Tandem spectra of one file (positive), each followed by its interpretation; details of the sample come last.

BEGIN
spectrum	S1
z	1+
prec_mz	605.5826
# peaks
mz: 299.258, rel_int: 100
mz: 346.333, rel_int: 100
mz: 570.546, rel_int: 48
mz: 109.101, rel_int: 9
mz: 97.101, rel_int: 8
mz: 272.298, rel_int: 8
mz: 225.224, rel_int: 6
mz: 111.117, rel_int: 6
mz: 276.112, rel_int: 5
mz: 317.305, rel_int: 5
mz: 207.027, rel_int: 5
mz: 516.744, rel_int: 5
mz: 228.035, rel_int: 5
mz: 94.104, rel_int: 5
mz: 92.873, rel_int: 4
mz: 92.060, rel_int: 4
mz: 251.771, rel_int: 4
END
Likely inorganic or metal-containing ion. This scan alone may not settle the call. Observed at 22.6 min.

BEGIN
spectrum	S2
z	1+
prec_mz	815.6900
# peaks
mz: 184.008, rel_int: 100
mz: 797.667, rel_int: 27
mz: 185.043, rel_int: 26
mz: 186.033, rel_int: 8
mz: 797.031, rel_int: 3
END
A weak lead: SM 42:2;O2, C47H93N2O6P, [M+H]+. What was isolated is the M+2 isotope of that ion. Observed at 23.4 min.

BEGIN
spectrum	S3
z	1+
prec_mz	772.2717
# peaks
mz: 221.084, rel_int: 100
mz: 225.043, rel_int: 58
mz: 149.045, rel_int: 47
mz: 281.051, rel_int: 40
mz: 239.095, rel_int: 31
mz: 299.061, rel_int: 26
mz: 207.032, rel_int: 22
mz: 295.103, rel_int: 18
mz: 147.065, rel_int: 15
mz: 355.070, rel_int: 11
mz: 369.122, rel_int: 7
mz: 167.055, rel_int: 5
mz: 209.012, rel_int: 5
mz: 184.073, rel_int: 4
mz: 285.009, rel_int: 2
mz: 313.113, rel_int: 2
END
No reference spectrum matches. No confident formula. Small ions: 149.045 C5H9O5+, 147.065 C6H11O4+. Observed at 23.8 min.

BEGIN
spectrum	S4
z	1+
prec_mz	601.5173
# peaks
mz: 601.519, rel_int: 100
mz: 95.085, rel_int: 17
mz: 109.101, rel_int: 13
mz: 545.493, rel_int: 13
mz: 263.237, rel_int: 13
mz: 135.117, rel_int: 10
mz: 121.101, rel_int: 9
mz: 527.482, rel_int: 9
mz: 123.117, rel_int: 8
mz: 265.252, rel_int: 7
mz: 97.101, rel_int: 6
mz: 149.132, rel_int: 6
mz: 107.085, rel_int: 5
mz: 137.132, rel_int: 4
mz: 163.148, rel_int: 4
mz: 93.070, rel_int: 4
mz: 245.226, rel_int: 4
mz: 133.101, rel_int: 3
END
Likely formula C39H70O5 ([M+H-H2O]+, ion C39H69O4+). Observed at 22.5 min.
Assigned peaks: m/z 93.070 C7H9+; m/z 95.085 C7H11+; m/z 97.101 C7H13+; m/z 107.085 C8H11+; m/z 109.101 C8H13+; m/z 121.101 C9H13+; m/z 123.117 C9H15+; m/z 133.101 C10H13+; m/z 135.117 C10H15+; m/z 137.132 C10H17+; m/z 149.132 C11H17+; m/z 163.148 C12H19+; m/z 245.226 C18H29+; m/z 263.237 C18H31O+; m/z 265.252 C18H33O+; m/z 527.482 C36H63O2+; m/z 545.493 C36H65O3+; m/z 601.519 precursor

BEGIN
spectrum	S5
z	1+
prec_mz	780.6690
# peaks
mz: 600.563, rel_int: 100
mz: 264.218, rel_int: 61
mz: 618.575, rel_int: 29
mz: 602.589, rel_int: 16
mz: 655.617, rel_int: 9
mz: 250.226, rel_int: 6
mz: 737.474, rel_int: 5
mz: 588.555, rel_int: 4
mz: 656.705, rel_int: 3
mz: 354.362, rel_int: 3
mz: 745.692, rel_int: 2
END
The ion is C47H90NO7+. This scan alone may not settle the call. Observed at 24.0 min.

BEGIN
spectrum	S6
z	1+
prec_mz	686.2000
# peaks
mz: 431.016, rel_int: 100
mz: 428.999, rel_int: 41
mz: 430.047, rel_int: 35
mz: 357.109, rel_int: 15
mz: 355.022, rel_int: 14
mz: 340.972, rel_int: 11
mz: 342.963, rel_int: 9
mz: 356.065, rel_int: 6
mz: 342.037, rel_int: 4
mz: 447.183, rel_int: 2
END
Likely siloxane background ion. This scan alone may not settle the call. Observed at 21.7 min.

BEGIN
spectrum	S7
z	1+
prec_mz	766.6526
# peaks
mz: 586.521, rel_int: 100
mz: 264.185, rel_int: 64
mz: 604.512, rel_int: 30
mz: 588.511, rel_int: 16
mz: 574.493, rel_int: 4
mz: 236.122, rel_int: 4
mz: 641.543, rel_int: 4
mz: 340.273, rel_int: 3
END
The ion is C46H88NO7+. This scan alone may not settle the call. Observed at 23.5 min.

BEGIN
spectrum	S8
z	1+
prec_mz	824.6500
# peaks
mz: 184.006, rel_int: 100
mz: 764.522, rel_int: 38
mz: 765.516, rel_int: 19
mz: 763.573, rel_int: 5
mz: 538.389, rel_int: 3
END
The ion is C48H91NO7P+. This scan alone may not settle the call. Observed at 22.9 min.

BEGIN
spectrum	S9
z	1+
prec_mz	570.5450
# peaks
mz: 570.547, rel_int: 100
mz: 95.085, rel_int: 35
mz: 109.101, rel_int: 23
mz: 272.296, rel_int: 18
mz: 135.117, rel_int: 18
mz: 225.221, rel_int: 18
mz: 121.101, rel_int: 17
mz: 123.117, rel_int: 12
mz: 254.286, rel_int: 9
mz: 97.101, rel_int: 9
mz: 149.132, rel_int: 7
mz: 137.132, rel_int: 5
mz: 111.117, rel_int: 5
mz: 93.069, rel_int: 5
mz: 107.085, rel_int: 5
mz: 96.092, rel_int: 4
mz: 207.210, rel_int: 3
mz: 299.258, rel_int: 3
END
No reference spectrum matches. No confident formula. Small ions: 149.132 C11H17+, 137.132 C10H17+, 135.117 C10H15+, 123.117 C9H15+, 121.101 C9H13+, 109.101 C8H13+, 107.085 C8H11+, 97.101 C7H13+, 95.085 C7H11+, 93.069 C7H9+. Observed at 22.6 min.

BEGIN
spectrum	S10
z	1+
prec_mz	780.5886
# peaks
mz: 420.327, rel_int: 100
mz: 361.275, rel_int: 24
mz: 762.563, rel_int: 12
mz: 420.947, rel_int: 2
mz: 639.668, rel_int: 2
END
The ion is C45H83NO7P+. Observed at 23.0 min.

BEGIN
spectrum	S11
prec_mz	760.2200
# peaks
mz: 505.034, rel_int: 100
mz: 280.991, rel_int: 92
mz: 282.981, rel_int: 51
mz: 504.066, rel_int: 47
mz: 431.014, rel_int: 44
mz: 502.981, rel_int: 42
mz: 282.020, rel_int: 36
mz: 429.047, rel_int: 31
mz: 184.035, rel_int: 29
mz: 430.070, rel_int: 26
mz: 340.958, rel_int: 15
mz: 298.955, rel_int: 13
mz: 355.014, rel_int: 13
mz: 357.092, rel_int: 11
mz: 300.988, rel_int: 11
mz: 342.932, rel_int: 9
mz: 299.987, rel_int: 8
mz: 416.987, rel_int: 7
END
Likely siloxane background ion. This scan alone may not settle the call. Observed at 22.6 min.

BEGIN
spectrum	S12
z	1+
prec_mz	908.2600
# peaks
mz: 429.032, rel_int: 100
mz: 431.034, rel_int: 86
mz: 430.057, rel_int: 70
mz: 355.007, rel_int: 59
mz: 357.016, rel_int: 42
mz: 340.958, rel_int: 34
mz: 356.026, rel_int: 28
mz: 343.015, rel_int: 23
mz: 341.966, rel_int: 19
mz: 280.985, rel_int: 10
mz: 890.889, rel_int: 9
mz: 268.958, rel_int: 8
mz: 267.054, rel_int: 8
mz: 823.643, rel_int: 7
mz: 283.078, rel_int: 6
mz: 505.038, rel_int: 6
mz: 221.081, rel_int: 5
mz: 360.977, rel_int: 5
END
Likely siloxane background ion. This scan alone may not settle the call. Observed at 24.0 min.

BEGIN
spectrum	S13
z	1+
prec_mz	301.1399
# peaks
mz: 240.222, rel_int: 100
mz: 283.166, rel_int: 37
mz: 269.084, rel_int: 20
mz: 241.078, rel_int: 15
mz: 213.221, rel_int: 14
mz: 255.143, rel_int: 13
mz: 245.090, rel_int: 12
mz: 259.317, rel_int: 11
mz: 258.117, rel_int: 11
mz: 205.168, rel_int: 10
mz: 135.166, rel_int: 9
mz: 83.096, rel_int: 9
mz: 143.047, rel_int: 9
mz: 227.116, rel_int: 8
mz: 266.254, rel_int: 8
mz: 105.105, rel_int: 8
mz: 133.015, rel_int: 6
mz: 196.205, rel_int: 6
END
The ion is C16H22NaO4+. This ion alone may not settle the call. Observed at 24.0 min.

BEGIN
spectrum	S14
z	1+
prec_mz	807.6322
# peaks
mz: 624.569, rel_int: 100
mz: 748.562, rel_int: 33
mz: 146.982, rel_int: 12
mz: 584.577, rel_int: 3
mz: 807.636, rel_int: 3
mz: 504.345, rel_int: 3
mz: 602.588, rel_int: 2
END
A weak lead: SM 40:2;O2, C45H89N2O6P, [M+Na]+. Observed at 22.0 min.
Assigned peaks: m/z 146.982 C2H5NaO4P+; m/z 748.562 C42H80NNaO6P+; m/z 807.636 precursor

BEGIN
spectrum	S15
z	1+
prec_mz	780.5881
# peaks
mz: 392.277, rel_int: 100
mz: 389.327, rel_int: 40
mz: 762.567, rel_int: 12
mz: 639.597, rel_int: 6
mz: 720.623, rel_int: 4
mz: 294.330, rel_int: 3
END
Ion formula probably C45H83NO7P+. This scan alone may not settle the call. Observed at 22.7 min.

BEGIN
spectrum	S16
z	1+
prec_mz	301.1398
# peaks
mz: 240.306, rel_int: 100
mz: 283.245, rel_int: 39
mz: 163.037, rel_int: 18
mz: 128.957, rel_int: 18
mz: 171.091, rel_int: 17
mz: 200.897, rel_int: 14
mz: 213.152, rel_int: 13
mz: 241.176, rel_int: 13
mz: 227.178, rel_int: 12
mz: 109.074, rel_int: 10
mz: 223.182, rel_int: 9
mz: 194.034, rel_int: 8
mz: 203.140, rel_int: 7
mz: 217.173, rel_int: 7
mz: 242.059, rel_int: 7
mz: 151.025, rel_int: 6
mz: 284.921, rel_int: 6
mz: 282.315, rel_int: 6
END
The ion is C16H22NaO4+. This ion alone may not settle the call. Observed at 24.1 min.

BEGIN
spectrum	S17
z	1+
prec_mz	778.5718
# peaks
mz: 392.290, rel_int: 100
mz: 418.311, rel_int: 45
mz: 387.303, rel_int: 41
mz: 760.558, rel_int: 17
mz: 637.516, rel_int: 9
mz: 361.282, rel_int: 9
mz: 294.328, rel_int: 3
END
Ion formula probably C45H81NO7P+. This scan alone may not settle the call. Observed at 21.9 min.

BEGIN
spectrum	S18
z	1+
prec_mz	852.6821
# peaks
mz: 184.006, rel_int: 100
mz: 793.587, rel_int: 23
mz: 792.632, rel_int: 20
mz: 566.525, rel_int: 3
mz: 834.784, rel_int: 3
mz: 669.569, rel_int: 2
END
Ion formula probably C50H95NO7P+. This scan alone may not settle the call. Observed at 24.1 min.

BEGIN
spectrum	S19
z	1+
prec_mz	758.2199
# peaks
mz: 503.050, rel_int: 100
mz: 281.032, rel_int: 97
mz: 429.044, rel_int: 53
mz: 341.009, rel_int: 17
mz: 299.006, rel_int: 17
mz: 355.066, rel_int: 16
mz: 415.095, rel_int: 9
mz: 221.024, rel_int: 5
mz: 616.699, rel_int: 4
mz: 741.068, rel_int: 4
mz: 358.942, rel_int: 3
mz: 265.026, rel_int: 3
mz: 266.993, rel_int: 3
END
Likely siloxane background ion. This scan alone may not settle the call. Observed at 22.6 min.

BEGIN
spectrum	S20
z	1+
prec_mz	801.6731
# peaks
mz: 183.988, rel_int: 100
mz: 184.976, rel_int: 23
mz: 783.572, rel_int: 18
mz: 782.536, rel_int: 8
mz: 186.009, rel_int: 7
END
Ion formula probably C46H92N2O6P+. What was isolated is the M+2 isotope of that ion. Observed at 22.9 min.

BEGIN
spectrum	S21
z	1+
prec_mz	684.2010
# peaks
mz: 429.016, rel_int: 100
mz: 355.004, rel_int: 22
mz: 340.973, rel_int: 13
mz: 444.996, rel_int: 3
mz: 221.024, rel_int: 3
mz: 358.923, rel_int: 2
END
Likely siloxane background ion. This scan alone may not settle the call. Observed at 21.7 min.

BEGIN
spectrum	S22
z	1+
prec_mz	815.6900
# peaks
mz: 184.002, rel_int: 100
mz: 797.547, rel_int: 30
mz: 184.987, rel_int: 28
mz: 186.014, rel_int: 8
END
Ion formula probably C47H94N2O6P+. What was isolated is the M+2 isotope of that ion. Observed at 23.1 min.

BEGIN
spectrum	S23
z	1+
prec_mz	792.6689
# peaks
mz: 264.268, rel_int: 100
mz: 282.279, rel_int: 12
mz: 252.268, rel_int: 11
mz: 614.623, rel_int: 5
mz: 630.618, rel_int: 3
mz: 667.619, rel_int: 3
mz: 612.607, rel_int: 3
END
Probably HexCer 42:2;O2, C48H91NO8, as [M+H-H2O]+. Observed at 23.5 min.
Assigned peaks: m/z 252.268 C17H34N+; m/z 264.268 C18H34N+; m/z 282.279 C18H36NO+; m/z 614.623 C42H80NO+

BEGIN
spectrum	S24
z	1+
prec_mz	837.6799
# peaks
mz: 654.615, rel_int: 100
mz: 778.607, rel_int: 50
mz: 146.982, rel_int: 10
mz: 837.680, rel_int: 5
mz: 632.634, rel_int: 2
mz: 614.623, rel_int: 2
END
Probably SM 42:1;O2, C47H95N2O6P, as [M+Na]+. Observed at 24.1 min.
Assigned peaks: m/z 146.982 C2H5NaO4P+; m/z 654.615 C42H81NNaO2+; m/z 778.607 C44H86NNaO6P+; m/z 837.680 precursor

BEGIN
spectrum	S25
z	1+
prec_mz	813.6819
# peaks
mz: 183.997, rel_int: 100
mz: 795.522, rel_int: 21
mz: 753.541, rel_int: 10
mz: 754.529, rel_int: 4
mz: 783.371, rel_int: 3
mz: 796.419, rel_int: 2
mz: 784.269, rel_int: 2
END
Ion formula probably C47H94N2O6P+. This scan alone may not settle the call. Much of the strong signal is not assigned to this ion. Observed at 23.7 min.

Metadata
Organism or sample type: Homo sapiens
MS platform: LTQ Velos ETD
Preparation in this study: Plasma extracted with MPLEx (chloroform/methanol 2:1); lipids analysed by UPLC CSH column, ESI positive mode, Velos-ETD Orbitrap with HCD/CID fragmentation.
Run details: clinical group: undiagnosed disease network participant (proband or relative); method: LC-MS/MS lipidomics, positive mode; material: blood plasma
Dataset: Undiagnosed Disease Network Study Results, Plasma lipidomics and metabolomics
